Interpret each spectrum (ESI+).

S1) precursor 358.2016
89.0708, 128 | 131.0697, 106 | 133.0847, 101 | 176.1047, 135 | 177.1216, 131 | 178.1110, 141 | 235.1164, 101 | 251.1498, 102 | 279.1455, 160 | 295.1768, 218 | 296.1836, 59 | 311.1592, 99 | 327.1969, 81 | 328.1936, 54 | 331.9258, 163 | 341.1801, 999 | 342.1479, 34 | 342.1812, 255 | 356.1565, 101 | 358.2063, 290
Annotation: Tentative composition C21H28NO4+. This scan alone may not settle the call. Observed at 139 s.

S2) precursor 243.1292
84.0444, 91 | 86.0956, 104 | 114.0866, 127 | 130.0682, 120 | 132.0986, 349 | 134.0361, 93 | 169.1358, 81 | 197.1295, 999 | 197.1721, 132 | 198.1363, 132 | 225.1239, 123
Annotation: Neutral losses: C5H7NO3 to 114.0866. Small ions: 86.0956 C5H12N+. Observed at 139 s.

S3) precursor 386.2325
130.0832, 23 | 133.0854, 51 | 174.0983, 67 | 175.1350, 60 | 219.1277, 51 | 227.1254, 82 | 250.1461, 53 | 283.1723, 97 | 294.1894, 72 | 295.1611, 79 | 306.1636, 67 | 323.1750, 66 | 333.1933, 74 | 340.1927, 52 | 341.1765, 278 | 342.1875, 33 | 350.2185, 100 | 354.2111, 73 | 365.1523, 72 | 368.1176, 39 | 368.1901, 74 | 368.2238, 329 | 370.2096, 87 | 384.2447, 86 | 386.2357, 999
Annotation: Neutral losses: H2O to 368.2238, C2H7N to 341.1765, C2H6O to 340.1927. Candidate ion formulas, none certain: C20H36NO4S+ 0.10. Observed at 135 s.

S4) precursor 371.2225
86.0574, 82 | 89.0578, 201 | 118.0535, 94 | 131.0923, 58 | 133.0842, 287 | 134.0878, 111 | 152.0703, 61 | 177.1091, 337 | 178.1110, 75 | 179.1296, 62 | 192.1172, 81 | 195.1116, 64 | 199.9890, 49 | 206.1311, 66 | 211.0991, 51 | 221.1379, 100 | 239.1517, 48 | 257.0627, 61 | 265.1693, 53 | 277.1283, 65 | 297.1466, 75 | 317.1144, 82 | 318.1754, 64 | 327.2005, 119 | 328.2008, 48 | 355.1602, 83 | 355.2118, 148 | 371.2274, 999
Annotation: Tentative composition C16H35O9+. This scan alone may not settle the call. Observed at 145 s.

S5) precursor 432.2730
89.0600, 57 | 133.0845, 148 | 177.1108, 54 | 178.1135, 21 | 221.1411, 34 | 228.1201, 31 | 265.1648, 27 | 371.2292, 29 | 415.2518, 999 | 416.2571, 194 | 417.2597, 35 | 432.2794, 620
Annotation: Small ions: 89.0600 C4H9O2+. Candidate ion formulas, none certain: C25H38NO5+ 0.48. Observed at 154 s.

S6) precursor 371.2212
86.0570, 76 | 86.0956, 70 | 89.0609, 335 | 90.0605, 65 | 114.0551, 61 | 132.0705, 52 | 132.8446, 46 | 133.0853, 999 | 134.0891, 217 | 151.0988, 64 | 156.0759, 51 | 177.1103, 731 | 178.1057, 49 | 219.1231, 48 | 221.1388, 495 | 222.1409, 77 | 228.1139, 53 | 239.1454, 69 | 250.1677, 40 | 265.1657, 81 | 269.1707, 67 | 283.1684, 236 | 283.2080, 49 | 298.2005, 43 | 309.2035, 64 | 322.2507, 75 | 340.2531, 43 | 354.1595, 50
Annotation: Small ions: 89.0609 C4H9O2+, 86.0956 C5H12N+. Commonly read as 89.0609 (polyethylene glycol unit), though other structures fit. Observed at 146 s.

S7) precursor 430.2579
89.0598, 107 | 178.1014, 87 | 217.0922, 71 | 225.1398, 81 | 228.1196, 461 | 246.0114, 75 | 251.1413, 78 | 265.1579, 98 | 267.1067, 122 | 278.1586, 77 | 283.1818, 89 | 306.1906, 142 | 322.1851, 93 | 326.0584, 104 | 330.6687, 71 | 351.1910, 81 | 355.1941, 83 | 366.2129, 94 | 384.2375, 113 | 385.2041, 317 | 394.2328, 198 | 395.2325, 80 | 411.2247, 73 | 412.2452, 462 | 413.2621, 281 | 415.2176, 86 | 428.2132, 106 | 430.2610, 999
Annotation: Neutral losses: H2O to 412.2452. Small ions: 89.0598 C4H9O2+. Commonly read as 89.0598 (polyethylene glycol unit), though other structures fit. Observed at 147 s.

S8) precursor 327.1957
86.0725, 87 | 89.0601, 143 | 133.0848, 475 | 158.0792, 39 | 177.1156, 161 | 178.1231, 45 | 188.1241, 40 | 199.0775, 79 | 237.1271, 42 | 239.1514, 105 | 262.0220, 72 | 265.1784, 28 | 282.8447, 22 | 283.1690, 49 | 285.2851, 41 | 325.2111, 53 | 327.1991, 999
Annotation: [M+H]+ of C18H30O3S; a weak lead is Dodecylbenzenesulfonic acid, CCCCCCCCCCCCc1ccc(S(=O)(=O)O)cc1 or something close to it. Class: Benzene and substituted derivatives. This scan alone may not settle the call. Observed at 136 s.
Peak assignments: 199.0775 C10H15O2S+ | 265.1784 C16H25O3+ | 283.1690 C16H27O2S+ | 327.1991 C18H31O3S+ precursor
Candidates for C18H30O3S [M+H]+, with the chance of each: Dodecylbenzenesulfonic acid, CCCCCCCCCCCCc1ccc(S(=O)(=O)O)cc1, p=27% | none of these, p=73%

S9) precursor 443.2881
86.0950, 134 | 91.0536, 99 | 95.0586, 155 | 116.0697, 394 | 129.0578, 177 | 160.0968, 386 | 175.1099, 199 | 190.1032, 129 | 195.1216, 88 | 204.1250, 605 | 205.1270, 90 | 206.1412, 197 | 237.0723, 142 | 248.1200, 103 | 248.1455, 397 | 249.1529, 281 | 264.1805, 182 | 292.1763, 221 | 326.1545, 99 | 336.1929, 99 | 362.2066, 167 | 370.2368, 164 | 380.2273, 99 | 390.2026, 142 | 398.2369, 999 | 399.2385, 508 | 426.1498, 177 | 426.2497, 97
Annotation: Small ions: 116.0697 C5H10NO2+, 86.0950 C5H12N+. Observed at 140 s.

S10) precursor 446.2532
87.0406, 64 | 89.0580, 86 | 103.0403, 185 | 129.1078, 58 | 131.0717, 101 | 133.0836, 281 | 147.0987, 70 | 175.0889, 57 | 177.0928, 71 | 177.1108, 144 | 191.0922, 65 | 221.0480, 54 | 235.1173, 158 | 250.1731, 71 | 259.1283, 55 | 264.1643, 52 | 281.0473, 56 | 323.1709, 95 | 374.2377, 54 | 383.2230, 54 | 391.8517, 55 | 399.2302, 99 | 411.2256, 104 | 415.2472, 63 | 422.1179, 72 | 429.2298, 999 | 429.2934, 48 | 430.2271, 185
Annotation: Neutral losses: NH3 to 429.2298. Small ions: 89.0580 C4H9O2+. Observed at 155 s.

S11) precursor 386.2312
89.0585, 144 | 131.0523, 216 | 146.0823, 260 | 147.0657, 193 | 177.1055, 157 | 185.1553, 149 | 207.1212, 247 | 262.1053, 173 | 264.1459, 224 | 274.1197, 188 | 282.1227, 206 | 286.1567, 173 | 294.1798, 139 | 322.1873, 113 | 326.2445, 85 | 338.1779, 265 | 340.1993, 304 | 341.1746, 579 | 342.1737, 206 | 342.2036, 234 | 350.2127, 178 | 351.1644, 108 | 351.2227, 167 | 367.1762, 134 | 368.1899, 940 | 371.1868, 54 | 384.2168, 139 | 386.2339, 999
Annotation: Neutral losses: 2 H2O to 350.2127, C2H7N to 341.1746. Small ions: 89.0585 C4H9O2+. Commonly read as 89.0585 (polyethylene glycol unit), though other structures fit. Observed at 137 s.

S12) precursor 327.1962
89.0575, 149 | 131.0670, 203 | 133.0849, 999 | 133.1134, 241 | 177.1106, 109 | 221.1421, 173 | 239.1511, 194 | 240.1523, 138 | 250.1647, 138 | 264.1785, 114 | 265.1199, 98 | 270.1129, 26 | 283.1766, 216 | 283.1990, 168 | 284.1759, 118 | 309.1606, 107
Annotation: Tentative composition C18H31O3S+. This scan alone may not settle the call. Observed at 135 s.

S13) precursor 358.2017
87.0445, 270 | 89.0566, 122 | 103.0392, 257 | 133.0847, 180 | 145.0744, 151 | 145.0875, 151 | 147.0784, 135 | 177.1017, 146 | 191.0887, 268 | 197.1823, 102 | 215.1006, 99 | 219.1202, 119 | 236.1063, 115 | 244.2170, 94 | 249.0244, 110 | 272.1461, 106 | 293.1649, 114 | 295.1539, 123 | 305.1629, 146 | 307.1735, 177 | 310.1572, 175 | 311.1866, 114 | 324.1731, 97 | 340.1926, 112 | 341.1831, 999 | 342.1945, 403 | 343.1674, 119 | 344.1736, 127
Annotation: Tentative composition C21H28NO4+. This scan alone may not settle the call. Much of the strong signal is not assigned to this ion. Observed at 132 s.

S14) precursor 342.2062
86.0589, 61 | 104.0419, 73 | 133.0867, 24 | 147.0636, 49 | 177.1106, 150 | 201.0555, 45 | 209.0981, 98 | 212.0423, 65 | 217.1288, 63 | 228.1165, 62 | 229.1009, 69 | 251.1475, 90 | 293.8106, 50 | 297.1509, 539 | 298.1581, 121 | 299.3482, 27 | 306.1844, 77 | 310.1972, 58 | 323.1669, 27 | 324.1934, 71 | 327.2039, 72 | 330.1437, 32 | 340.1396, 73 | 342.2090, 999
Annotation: Neutral losses: H2O to 324.1934, 2 H2O to 306.1844, C2H7N to 297.1509. Candidate ion formulas, none certain: C21H28NO3+ 0.83. If right, neutral C21H27NO3, [M+H]+. Assuming C21H28NO3+: fragment formulas: 324.1934 C21H26NO2+, 306.1844 C21H24NO+, 297.1509 C19H21O3+, 229.1009 C18H13+, 209.0981 C15H13O+, 201.0555 C12H9O3+, 86.0589 C4H8NO+. Observed at 132 s.

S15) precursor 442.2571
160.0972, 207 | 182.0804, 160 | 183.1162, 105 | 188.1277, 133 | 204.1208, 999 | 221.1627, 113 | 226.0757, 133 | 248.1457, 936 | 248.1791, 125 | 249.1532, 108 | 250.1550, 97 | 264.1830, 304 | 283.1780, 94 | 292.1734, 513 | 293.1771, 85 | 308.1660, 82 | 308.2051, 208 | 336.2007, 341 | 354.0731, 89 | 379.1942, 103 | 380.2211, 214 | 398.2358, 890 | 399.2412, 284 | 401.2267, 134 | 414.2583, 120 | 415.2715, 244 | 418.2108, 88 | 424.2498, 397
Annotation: Neutral losses: H2O to 424.2498. Candidate ion formulas, none certain: C23H40NO5S+ 0.12. Observed at 149 s.

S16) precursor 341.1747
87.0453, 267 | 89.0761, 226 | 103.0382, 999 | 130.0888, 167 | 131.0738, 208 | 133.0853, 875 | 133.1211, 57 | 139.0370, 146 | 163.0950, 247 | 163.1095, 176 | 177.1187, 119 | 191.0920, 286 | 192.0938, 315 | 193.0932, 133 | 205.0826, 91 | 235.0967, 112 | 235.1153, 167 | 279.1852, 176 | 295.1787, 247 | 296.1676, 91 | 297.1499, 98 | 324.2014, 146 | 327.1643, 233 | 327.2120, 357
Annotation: Tentative composition C21H25O4+. Another ion of the same compound would help confirm this. Observed at 141 s.
Peak assignments: 87.0453 C4H7O2+ | 103.0382 C4H7O3+ | 133.1211 C7H17O2+ | 139.0370 C7H7O3+ | 163.0950 C7H15O4+ | 235.0967 C13H15O4+ | 297.1499 C19H21O3+

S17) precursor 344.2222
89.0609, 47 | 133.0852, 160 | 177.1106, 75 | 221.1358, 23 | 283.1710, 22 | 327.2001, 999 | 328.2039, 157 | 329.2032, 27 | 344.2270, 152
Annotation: Candidate ion formulas, none certain: C18H34NO3S+ 0.08. Observed at 135 s.

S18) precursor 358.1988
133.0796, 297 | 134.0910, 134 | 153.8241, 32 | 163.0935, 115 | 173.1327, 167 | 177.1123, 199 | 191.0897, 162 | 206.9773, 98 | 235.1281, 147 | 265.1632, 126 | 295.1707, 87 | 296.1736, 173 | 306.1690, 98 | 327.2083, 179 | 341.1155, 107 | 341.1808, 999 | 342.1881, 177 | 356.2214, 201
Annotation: Tentative composition C21H28NO4+. This scan alone may not settle the call. Much of the strong signal is not assigned to this ion. Observed at 138 s.

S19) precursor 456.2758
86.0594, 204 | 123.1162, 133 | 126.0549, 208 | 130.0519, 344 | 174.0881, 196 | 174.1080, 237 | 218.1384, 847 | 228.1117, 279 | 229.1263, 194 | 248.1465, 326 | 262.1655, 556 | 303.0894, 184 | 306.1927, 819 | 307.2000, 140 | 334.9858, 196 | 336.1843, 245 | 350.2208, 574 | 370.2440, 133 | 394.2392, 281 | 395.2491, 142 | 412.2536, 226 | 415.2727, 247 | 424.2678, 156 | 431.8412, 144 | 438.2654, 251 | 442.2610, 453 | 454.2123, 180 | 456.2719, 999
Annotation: Neutral losses: H2O to 438.2654. Small ions: 86.0594 C4H8NO+. Observed at 154 s.

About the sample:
Source: Homo sapiens
Instrument: maXis
Preparation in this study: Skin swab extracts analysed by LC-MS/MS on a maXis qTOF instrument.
Sample metadata: material: skin swab extract
Data set: skin swabs
Tags: skin swabs, lesions
